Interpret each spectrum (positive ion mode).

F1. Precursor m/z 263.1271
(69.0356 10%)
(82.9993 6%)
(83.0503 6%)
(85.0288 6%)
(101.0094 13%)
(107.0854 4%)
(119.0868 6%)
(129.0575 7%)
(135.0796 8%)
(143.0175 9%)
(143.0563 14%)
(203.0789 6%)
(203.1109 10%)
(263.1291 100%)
Tentative composition C15H19O4+. This scan alone may not settle the call. tR 71 s.

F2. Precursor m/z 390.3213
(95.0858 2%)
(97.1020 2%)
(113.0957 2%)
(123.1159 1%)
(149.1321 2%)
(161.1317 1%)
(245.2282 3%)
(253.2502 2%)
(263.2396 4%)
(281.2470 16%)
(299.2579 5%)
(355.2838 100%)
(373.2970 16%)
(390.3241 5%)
C21H44NO5+; most likely C21H40O5 as [M+NH4]+. No structure assigned. Likely class: Glycerolipids. tR 79 s.
Assigned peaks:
m/z 390.3241 precursor
m/z 373.2970 C21H41O5+ (NH3 lost)
m/z 355.2838 C21H39O4+ (H2O + NH3 lost)
m/z 299.2579 C18H35O3+ (C3H9NO2 lost)
m/z 281.2470 C18H33O2+

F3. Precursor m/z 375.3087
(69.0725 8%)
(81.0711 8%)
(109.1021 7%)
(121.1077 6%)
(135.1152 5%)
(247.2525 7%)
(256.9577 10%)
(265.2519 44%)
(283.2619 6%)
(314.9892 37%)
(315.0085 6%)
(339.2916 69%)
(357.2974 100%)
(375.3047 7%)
Composition C21H43O5+; not identified further. Another ion of the same compound would help confirm this. tR 79 s.

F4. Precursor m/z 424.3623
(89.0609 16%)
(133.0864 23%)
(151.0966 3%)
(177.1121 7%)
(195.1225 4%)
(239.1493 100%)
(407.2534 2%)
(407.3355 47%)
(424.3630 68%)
Likely Laureth-5, CCCCCCCCCCCCOCCOCCOCCOCCOCCO or a close isomer (C22H46O6, [M+NH4]+). Likely class: Organooxygen compounds. tR 109 s.
Assigned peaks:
m/z 424.3630 precursor
m/z 407.3355 C22H47O6+ (NH3 lost)
m/z 239.1493 C10H23O6+
Possible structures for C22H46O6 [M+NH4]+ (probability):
Laureth-5, CCCCCCCCCCCCOCCOCCOCCOCCOCCO: 78%
CCCCCCCCCCC(C)OCCOCCOCCOCCOCCO: 4%
not listed: 18%

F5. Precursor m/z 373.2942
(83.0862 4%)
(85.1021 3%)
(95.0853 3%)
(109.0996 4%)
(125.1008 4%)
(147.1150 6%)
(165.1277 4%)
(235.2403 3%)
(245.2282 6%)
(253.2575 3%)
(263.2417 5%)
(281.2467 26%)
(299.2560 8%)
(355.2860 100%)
Tentatively the lipid MG 18:1;O (C21H40O5, [M+H]+). tR 76 s.
Assigned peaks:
m/z 355.2860 C21H39O4+ (H2O lost)
m/z 281.2467 C18H33O2+ (C3H8O3 lost)
m/z 245.2282 C18H29+
m/z 83.0862 C6H11+

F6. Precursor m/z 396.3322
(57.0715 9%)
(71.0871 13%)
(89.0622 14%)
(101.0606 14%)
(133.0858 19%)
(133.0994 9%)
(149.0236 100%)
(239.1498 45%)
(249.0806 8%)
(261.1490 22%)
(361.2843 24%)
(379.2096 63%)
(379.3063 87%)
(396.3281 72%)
Losses from the precursor: NH3 to 379.3063. Fragments with one fitting formula: 101.0606 C5H9O2+. No confident formula. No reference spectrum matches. tR 71 s.

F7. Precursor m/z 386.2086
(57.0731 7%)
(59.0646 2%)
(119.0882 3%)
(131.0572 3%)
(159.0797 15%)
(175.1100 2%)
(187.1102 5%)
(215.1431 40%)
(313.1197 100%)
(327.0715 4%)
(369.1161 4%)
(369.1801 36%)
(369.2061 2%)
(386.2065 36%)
Tentative formulas, best first: C21H28N3O4+, score 0.30. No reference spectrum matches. tR 66 s.

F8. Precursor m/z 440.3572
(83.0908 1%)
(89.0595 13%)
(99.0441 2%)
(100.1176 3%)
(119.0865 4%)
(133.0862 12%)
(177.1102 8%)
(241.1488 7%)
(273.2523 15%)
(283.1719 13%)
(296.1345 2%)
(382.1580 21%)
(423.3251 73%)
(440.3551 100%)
Composition C22H50NO7+; not identified further. This scan alone may not settle the call. tR 74 s.

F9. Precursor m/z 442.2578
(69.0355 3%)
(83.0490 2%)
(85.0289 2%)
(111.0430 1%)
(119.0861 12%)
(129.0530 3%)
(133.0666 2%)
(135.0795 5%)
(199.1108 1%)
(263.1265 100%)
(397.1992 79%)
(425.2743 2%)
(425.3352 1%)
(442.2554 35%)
Losses from the precursor: C2H7N to 397.1992. Tentative formulas, best first: C26H36NO5+, score 0.73. Assuming C26H36NO5+: fragments: 397.1992 C24H29O5+, 263.1265 C15H19O4+, 135.0795 C9H11O+, 119.0861 C9H11+. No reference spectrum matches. tR 70 s.

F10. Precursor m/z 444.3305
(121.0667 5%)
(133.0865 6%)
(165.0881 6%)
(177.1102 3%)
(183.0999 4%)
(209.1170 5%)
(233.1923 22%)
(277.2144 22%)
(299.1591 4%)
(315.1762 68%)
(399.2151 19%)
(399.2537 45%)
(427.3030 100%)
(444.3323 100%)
Composition C24H46NO6+; not identified further. This scan alone may not settle the call. tR 79 s.

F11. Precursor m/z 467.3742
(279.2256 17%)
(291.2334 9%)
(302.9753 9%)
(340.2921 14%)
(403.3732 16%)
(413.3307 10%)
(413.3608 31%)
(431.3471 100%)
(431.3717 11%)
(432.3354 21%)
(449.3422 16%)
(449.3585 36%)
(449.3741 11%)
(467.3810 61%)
Tentative composition C28H51O5+. This scan alone may not settle the call. tR 67 s.

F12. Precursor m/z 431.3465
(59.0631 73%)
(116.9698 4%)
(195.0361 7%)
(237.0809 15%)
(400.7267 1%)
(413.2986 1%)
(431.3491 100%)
Composition C23H47N2O5+; not identified further. Another ion of the same compound would help confirm this. tR 81 s.

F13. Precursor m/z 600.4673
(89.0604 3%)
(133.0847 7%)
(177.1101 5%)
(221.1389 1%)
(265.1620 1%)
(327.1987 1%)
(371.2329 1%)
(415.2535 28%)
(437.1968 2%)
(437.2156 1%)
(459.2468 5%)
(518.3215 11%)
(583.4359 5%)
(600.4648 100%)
Composition C30H66NO10+; not identified further. This scan alone may not settle the call. tR 102 s.

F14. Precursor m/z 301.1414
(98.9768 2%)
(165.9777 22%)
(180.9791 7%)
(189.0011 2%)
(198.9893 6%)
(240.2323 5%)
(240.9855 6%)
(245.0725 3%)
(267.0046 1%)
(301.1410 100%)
Tentative composition C16H22NaO4+. tR 71 s.

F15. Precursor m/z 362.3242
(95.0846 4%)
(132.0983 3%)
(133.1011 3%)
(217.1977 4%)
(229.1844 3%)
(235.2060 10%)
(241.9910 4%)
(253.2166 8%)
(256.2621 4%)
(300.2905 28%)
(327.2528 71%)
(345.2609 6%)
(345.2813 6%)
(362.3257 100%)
Tentative composition C20H44NO4+. tR 69 s.

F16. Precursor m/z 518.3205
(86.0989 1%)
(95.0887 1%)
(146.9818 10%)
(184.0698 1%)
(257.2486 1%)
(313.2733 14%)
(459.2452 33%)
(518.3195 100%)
Tentatively the lipid LPC 16:0 (C24H50NO7P, [M+Na]+). tR 94 s.
Assigned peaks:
m/z 518.3195 precursor
m/z 459.2452 C21H41NaO7P+ (C3H9N lost)
m/z 313.2733 C19H37O3+
m/z 146.9818 C2H5NaO4P+

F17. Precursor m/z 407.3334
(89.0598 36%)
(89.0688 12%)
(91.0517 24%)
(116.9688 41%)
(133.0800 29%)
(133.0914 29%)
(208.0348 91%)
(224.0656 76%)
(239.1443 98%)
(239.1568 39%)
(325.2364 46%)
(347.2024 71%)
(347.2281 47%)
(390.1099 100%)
Composition C22H47O6+; not identified further. This scan alone may not settle the call. tR 112 s.

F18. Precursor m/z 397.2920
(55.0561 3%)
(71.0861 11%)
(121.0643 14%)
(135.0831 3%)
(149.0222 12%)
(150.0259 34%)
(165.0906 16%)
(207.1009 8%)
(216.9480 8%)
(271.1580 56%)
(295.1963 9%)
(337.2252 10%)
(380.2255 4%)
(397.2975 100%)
Tentative composition C23H41O5+. This scan alone may not settle the call. tR 101 s.

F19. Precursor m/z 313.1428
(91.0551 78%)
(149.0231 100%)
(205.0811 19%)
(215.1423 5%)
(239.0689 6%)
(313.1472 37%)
Likely Benzyl butyl phthalate, CCCCOC(=O)c1ccccc1C(=O)OCc1ccccc1 or a close isomer (C19H20O4, [M+H]+). Likely class: Benzene and substituted derivatives. tR 68 s.
Assigned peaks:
m/z 313.1472 precursor
m/z 239.0689 C15H11O3+ (C4H10O lost)
m/z 215.1423 C15H19O+ (C4H2O3 lost)
m/z 149.0231 C8H5O3+
m/z 91.0551 C7H7+
Possible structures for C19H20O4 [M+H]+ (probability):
Benzyl butyl phthalate, CCCCOC(=O)c1ccccc1C(=O)OCc1ccccc1: 46%
not listed: 54%

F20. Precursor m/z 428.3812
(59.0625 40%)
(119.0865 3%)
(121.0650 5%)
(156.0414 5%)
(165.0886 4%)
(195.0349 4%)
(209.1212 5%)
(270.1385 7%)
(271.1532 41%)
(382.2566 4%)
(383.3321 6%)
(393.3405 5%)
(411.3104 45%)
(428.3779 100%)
Fragments with one fitting formula: 119.0865 C9H11+. No confident formula. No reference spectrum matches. tR 119 s.

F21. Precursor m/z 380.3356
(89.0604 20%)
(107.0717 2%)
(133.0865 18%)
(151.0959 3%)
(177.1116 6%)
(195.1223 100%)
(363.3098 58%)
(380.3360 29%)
Likely 3,6,9,12-Tetraoxatetracosan-1-ol, CCCCCCCCCCCCOCCOCCOCCOCCO or a close isomer (C20H42O5, [M+NH4]+). Likely class: Organooxygen compounds. tR 111 s.
Assigned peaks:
m/z 380.3360 precursor
m/z 363.3098 C20H43O5+ (NH3 lost)
m/z 195.1223 C8H19O5+
Possible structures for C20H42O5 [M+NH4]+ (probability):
3,6,9,12-Tetraoxatetracosan-1-ol, CCCCCCCCCCCCOCCOCCOCCOCCO: 79%
2-[2-[2-[2-(3-methylundecoxy)ethoxy]ethoxy]ethoxy]ethanol, CCCCCCCCC(C)CCOCCOCCOCCOCCO: 4%
not listed: 17%

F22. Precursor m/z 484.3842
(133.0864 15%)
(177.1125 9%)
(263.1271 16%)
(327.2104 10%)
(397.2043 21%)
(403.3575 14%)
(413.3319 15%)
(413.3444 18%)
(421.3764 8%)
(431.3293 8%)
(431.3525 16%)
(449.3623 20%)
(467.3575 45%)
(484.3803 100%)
Losses from the precursor: NH3 to 467.3575. No confident formula. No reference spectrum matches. tR 72 s.

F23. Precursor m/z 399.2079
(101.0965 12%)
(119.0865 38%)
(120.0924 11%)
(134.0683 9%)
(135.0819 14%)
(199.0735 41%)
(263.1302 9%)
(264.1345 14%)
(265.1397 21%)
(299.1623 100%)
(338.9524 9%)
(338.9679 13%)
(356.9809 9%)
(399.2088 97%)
Fragments with one fitting formula: 119.0865 C9H11+. No confident formula. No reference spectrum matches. tR 71 s.

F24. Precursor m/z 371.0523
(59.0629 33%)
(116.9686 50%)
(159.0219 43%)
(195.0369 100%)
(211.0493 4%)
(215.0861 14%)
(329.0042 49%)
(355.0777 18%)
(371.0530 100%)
Likely metal adduct ion. This scan alone may not settle the call. tR 81 s.

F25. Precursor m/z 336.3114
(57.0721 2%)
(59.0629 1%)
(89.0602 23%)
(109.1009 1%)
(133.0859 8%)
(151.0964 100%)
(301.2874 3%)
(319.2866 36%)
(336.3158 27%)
[M+NH4]+ of C18H38O4; a weak lead is Triethylene Glycol Monododecyl Ether, CCCCCCCCCCCCOCCOCCOCCO or something close to it. Likely class: Organooxygen compounds. tR 116 s.
Assigned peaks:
m/z 319.2866 C18H39O4+ (NH3 lost)
m/z 151.0964 C6H15O4+
Possible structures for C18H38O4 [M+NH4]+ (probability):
Triethylene Glycol Monododecyl Ether, CCCCCCCCCCCCOCCOCCOCCO: 70%
2-[2-[2-(10-methylundecoxy)ethoxy]ethoxy]ethanol, CC(C)CCCCCCCCCOCCOCCOCCO: 6%
2-[2-[2-(3-methylundecoxy)ethoxy]ethoxy]ethanol, CCCCCCCCC(C)CCOCCOCCOCCO: 5%
2-[2-[2-(9-methylundecoxy)ethoxy]ethoxy]ethanol, CCC(C)CCCCCCCCOCCOCCOCCO: 4%
2-[2-[2-(5-methylundecoxy)ethoxy]ethoxy]ethanol, CCCCCCC(C)CCCCOCCOCCOCCO: 3%
not listed: 12%

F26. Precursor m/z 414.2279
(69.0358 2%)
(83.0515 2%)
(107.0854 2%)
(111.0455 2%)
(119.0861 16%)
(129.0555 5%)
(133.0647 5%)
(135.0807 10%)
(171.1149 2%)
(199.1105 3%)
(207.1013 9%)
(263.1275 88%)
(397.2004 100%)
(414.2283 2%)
C24H32NO5+; most likely C24H28O5 as [M+NH4]+. No structure assigned. tR 72 s.
Assigned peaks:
m/z 414.2283 precursor
m/z 397.2004 C24H29O5+ (NH3 lost)
m/z 263.1275 C15H19O4+
m/z 207.1013 C12H15O3+
m/z 135.0807 C9H11O+
m/z 133.0647 C9H9O+
m/z 129.0555 C6H9O3+
m/z 119.0861 C9H11+

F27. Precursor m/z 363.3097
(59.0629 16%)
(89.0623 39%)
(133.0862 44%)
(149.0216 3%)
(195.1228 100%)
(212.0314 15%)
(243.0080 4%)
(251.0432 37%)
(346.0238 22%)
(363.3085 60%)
C20H43O5+; most likely C20H42O5 as [M+H]+. No structure assigned. Likely class: Organooxygen compounds. This scan alone may not settle the call. tR 111 s.
Assigned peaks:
m/z 363.3085 precursor
m/z 195.1228 C8H19O5+
Possible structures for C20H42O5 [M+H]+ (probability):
3,6,9,12-Tetraoxatetracosan-1-ol, CCCCCCCCCCCCOCCOCCOCCOCCO: 14%
2-[2-[2-(2-dodecan-2-yloxyethoxy)ethoxy]ethoxy]ethanol, CCCCCCCCCCC(C)OCCOCCOCCOCCO: 3%
not listed: 83%

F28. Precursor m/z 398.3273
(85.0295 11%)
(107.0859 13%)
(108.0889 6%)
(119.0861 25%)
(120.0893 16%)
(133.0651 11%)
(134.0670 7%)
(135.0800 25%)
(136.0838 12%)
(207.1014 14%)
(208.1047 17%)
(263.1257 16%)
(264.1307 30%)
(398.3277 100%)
Tentative composition C23H44NO4+. tR 74 s.

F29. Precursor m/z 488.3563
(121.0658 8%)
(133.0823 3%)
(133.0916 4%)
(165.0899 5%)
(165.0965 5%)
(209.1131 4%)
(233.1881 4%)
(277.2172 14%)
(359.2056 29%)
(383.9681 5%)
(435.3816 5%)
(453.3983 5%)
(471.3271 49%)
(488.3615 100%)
Composition C26H50NO7+; not identified further. This scan alone may not settle the call. tR 77 s.

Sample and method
Species: Homo sapiens
Material: fasted plasma
Clinical group: bipolar disorder (type I)
Method: positive mode QTOF
Project: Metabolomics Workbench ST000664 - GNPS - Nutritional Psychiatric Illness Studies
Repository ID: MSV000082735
